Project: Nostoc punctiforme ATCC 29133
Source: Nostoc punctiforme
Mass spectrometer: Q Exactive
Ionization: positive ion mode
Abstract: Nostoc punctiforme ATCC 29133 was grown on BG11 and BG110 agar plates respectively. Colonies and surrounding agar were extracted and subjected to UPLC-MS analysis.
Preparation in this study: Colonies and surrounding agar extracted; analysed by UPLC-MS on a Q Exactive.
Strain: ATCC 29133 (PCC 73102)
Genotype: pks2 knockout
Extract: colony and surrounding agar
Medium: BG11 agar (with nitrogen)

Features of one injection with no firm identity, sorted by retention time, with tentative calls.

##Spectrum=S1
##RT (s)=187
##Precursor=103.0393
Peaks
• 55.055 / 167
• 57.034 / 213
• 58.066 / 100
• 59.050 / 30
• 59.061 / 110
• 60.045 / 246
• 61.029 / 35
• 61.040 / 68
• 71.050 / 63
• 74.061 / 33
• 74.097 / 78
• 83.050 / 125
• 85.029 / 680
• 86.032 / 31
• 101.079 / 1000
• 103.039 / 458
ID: Fragments with one fitting formula: 85.029 C4H5O2+, 71.050 C4H7O+. Formula: undetermined. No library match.

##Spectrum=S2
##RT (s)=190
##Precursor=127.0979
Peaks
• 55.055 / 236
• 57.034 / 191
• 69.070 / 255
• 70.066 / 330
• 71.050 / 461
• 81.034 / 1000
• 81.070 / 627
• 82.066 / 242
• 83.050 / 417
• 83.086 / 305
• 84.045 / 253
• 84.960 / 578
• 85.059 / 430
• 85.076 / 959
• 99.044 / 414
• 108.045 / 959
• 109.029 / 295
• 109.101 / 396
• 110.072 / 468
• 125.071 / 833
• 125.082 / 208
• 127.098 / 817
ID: Fragments with one fitting formula: 110.072 C5H8N3+, 85.076 C4H9N2+, 84.045 C4H6NO+, 83.086 C6H11+, 83.050 C5H7O+, 82.066 C5H8N+, 81.070 C6H9+, 71.050 C4H7O+, 70.066 C4H8N+, 69.070 C5H9+. Formula: undetermined. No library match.

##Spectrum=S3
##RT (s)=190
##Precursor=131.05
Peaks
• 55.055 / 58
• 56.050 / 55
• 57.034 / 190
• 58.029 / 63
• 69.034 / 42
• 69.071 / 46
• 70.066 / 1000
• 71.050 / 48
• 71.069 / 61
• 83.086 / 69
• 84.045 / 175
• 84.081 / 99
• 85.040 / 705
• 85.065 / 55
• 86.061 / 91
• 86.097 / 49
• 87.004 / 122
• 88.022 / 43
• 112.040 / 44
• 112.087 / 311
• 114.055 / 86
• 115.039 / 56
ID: Fragments with one fitting formula: 84.081 C5H10N+, 70.066 C4H8N+. Formula: undetermined. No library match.

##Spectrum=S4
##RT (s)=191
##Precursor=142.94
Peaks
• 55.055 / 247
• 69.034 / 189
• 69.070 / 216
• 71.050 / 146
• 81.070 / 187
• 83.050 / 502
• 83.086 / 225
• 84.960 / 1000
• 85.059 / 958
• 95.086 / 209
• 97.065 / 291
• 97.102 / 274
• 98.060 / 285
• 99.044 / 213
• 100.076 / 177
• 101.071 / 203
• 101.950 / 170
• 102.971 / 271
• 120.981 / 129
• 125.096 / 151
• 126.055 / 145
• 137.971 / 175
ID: Formula: undetermined. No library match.

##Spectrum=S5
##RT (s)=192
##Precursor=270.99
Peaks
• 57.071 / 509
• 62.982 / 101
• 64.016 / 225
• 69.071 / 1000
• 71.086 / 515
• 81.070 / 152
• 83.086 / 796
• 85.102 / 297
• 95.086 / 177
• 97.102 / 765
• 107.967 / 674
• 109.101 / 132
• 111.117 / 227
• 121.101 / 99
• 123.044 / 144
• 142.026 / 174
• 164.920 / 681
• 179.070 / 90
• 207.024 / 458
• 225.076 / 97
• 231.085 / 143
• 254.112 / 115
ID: Fragments with one fitting formula: 69.071 C5H9+. Formula: undetermined. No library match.

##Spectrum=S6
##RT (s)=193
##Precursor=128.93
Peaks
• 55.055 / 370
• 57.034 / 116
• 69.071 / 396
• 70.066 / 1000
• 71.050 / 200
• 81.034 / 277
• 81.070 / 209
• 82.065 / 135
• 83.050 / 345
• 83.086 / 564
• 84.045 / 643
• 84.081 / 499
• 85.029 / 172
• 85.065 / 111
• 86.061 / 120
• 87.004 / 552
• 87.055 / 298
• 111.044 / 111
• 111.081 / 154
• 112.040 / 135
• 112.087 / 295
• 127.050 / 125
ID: Formula: undetermined. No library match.

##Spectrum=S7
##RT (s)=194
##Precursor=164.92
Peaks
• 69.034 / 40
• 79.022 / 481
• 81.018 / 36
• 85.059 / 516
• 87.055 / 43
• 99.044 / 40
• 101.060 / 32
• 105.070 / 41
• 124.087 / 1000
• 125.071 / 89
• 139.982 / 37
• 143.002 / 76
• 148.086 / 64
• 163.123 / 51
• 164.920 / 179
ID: Formula: undetermined. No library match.

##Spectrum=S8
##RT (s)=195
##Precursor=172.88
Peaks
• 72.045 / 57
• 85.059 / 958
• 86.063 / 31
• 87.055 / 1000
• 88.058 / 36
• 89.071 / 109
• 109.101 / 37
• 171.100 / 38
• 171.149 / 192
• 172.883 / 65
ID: Formula: undetermined. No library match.

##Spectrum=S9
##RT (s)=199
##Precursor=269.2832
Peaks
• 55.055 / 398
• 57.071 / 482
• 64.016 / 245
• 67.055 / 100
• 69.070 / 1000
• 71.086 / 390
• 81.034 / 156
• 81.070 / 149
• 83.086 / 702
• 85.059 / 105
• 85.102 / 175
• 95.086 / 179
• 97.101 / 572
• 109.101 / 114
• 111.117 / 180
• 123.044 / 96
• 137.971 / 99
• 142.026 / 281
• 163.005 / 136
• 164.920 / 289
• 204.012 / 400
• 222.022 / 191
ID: Fragments with one fitting formula: 111.117 C8H15+, 97.101 C7H13+, 85.102 C6H13+, 83.086 C6H11+, 71.086 C5H11+, 69.070 C5H9+, 67.055 C5H7+. Formula: undetermined. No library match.

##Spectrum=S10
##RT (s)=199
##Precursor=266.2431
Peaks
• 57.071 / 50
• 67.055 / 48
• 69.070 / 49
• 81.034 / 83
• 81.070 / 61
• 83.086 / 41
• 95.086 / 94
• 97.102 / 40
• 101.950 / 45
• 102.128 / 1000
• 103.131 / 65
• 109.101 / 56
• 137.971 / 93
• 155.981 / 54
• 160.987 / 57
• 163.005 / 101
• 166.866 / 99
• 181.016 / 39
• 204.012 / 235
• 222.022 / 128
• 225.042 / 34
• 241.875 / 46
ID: Fragments with one fitting formula: 102.128 C6H16N+. Formula: undetermined. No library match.

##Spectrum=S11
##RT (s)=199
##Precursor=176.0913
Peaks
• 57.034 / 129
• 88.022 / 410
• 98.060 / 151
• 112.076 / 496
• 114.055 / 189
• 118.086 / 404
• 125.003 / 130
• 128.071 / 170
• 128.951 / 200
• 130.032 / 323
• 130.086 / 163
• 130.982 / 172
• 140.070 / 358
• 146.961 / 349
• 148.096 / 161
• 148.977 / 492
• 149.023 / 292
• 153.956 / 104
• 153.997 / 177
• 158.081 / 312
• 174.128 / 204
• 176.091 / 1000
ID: Fragments with one fitting formula: 130.086 C6H12NO2+, 128.071 C6H10NO2+, 118.086 C5H12NO2+, 114.055 C5H8NO2+, 112.076 C6H10NO+, 98.060 C5H8NO+. Formula: undetermined. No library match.

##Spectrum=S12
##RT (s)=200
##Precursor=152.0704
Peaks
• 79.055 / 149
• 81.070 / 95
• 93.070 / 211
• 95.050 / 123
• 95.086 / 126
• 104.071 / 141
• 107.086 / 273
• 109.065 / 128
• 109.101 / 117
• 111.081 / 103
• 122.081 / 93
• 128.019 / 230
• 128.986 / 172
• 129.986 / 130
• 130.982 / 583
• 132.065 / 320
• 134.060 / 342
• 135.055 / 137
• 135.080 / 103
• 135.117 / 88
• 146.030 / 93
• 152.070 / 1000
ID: Fragments with one fitting formula: 134.060 C8H8NO+, 132.065 C5H10NO3+, 109.065 C7H9O+, 104.071 C4H10NO2+, 95.050 C6H7O+, 93.070 C7H9+, 81.070 C6H9+, 79.055 C6H7+. Formula: undetermined. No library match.

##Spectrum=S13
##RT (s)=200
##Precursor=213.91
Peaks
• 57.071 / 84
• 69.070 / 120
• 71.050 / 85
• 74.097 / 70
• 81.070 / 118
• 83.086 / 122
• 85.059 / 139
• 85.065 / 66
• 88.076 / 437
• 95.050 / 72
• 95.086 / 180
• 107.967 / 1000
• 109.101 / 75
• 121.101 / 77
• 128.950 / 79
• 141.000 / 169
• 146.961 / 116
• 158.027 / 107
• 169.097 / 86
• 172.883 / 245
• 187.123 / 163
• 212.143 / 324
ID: Formula: undetermined. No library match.

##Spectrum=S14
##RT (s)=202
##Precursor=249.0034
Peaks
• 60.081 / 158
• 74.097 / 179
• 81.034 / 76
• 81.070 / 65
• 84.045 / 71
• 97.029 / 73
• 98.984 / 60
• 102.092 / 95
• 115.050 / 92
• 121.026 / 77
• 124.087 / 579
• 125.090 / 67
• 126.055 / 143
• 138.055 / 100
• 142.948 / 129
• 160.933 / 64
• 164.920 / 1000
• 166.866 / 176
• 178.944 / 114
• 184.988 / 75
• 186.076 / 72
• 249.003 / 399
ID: Formula: undetermined. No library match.

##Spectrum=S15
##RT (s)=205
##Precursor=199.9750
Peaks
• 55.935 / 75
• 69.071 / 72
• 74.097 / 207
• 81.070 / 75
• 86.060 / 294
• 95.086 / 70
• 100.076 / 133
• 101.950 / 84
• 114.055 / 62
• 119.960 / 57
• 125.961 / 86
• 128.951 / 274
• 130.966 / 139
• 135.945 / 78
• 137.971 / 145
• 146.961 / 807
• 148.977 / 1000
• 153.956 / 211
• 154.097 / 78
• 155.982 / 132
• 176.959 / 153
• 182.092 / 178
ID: Likely inorganic or metal-containing ion.

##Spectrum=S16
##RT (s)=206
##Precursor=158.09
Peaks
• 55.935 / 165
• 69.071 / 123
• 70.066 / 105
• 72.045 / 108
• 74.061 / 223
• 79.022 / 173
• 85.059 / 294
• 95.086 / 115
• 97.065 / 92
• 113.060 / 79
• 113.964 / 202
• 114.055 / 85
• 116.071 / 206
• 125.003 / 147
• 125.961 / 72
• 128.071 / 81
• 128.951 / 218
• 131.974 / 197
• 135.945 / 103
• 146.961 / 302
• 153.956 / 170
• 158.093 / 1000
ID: Fragments with one fitting formula: 74.061 C3H8NO+. Formula: undetermined. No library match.

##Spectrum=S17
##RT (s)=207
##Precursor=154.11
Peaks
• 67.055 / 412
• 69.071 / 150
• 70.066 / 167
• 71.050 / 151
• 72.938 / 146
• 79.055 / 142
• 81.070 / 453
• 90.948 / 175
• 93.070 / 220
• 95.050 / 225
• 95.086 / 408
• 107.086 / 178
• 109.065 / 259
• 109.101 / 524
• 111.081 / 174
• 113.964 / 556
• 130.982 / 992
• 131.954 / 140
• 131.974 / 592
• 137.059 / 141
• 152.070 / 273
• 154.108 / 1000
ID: Fragments with one fitting formula: 111.081 C7H11O+, 109.101 C8H13+, 109.065 C7H9O+, 107.086 C8H11+, 95.086 C7H11+, 95.050 C6H7O+, 93.070 C7H9+, 81.070 C6H9+, 79.055 C6H7+. Formula: undetermined. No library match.

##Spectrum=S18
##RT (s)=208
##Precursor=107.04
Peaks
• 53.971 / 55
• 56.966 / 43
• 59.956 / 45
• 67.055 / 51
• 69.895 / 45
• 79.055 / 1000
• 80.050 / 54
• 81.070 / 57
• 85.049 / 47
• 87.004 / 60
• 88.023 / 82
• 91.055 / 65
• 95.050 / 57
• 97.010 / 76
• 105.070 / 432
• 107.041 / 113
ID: Formula: undetermined. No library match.

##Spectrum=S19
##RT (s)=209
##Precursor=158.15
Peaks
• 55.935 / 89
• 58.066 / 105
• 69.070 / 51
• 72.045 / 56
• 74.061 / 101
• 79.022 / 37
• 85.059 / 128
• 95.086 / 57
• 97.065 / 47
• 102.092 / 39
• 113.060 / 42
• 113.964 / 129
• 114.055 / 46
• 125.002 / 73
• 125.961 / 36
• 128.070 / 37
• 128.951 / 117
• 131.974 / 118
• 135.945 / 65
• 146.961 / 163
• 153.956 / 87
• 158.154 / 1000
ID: Formula: undetermined. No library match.

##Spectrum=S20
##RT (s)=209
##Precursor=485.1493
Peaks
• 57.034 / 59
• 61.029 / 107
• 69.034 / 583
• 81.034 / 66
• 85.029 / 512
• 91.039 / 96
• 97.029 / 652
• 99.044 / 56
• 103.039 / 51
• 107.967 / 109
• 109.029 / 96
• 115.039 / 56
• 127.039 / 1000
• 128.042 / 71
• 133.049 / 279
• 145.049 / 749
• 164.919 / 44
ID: Fragments with one fitting formula: 127.039 C6H7O3+, 115.039 C5H7O3+, 109.029 C6H5O2+, 103.039 C4H7O3+, 99.044 C5H7O2+, 97.029 C5H5O2+, 91.039 C3H7O3+, 85.029 C4H5O2+, 81.034 C5H5O+, 69.034 C4H5O+, 61.029 C2H5O2+. Formula: undetermined. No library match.

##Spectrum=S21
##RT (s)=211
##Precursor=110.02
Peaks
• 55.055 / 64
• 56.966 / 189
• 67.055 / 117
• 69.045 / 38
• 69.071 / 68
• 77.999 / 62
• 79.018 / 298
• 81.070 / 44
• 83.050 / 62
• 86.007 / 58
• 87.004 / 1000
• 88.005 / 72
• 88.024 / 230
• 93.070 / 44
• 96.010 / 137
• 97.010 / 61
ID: Formula: undetermined. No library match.

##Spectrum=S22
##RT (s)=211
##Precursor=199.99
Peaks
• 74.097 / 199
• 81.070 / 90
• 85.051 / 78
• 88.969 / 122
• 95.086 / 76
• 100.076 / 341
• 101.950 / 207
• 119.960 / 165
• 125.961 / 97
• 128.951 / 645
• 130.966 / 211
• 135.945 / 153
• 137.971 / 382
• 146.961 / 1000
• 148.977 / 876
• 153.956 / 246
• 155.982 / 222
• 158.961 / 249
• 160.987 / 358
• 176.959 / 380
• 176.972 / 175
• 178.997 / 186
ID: Likely inorganic or metal-containing ion.
